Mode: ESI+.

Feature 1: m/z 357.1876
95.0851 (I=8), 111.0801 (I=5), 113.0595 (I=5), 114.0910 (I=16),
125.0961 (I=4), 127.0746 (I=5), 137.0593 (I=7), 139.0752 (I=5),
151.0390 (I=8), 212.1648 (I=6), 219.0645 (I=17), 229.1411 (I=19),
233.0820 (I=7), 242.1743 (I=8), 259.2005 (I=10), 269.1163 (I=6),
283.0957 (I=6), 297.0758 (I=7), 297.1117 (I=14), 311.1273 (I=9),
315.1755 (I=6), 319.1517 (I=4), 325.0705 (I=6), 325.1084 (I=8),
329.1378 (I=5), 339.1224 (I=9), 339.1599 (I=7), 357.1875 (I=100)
Tentative composition C16H30NaO7+. A better scan would help confirm this. Retention time: 6.7 min.

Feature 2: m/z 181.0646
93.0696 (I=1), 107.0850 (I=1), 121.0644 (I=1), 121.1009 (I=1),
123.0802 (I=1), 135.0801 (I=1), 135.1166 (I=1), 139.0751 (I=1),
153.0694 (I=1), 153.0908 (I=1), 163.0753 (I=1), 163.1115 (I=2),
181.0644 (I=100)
Tentative composition C13H9O+. The call may need more than this one scan. Retention time: 6.8 min.

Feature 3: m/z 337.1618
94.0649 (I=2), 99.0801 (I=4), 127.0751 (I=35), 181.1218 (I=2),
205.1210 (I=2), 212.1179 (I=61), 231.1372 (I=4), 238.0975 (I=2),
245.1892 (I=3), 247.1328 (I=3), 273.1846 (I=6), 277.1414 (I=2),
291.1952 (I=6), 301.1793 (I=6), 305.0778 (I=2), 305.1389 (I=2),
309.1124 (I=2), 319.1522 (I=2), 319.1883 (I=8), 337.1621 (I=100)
Tentative composition C16H26NaO6+. A better scan would help confirm this. Retention time: 6.8 min.

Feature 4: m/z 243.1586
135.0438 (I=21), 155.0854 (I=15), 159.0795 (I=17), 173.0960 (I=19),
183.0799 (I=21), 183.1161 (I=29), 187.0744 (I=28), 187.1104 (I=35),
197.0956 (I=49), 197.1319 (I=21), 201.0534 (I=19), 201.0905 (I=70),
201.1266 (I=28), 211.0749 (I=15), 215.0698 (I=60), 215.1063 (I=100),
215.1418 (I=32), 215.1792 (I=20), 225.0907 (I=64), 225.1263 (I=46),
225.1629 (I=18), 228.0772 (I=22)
Tentative composition C13H23O4+. Another ion of the same compound would help confirm this. Retention time: 6.7 min.

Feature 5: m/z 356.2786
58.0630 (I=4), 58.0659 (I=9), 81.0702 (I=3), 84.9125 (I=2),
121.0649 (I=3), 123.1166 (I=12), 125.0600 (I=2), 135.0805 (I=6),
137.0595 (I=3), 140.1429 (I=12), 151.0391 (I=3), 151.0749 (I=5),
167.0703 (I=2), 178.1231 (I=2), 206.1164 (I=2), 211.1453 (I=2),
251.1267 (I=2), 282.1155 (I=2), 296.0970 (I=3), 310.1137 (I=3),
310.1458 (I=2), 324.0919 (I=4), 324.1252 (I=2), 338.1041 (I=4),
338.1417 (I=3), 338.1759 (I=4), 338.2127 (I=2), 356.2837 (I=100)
Low-mass fragments fit 151.0749 C9H11O2+, 140.1429 C9H18N+, 137.0595 C8H9O2+, 135.0805 C9H11O+, 123.1166 C9H15+, 121.0649 C8H9O+. No formula scored well. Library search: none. Retention time: 6.5 min.

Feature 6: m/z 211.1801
82.0647 (I=4), 102.1272 (I=100) C6H16N+, 128.0701 (I=7), 137.0593 (I=4),
151.0748 (I=4), 151.1114 (I=3), 179.1061 (I=3), 183.0797 (I=4),
193.1215 (I=5), 211.1797 (I=52) C12H23N2O+ precursor
Ion C12H23N2O+, likely [M+H]+ of C12H22N2O; structure open. Retention time: 6.6 min.
Possible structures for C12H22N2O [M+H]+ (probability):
- 20% CCCCCCNC(=O)CCCCC#N (in silico)
- 80% other

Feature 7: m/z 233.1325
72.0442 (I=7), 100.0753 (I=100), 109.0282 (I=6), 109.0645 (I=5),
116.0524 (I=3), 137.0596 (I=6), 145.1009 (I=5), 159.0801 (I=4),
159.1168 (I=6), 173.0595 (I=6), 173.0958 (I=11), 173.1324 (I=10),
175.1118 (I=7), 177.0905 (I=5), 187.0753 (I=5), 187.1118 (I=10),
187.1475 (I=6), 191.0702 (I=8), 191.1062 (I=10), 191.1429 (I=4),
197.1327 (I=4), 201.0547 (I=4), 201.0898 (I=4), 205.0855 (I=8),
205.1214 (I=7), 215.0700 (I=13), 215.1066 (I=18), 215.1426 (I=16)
Tentative composition C18H17+. May be an in-source fragment. Retention time: 6.5 min.

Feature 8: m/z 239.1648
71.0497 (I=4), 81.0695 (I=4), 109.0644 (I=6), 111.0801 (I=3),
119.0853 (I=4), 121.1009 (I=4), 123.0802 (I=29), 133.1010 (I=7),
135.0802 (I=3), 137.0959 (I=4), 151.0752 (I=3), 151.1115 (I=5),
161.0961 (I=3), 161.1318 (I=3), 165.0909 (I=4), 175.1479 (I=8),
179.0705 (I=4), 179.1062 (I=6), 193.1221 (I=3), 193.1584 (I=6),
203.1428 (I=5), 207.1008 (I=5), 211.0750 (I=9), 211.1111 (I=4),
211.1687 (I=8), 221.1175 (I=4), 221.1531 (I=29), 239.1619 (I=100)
Losses from the precursor: H2O to 221.1531, CO to 211.1687, CH2O2 to 193.1584, CH2O2 + H2O to 175.1479. Low-mass fragments fit 165.0909 C10H13O2+, 161.1318 C12H17+, 151.1115 C10H15O+, 151.0752 C9H11O2+, 137.0959 C9H13O+, 135.0802 C9H11O+, 133.1010 C10H13+, 123.0802 C8H11O+, 121.1009 C9H13+, 119.0853 C9H11+, 111.0801 C7H11O+, 109.0644 C7H9O+, 81.0695 C6H9+. No formula scored well. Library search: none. Retention time: 6.7 min.

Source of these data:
Source given for the study: environmental samples
Instrument: LTQ Orbitrap Elite
Material: sea spray aerosol on filter
Data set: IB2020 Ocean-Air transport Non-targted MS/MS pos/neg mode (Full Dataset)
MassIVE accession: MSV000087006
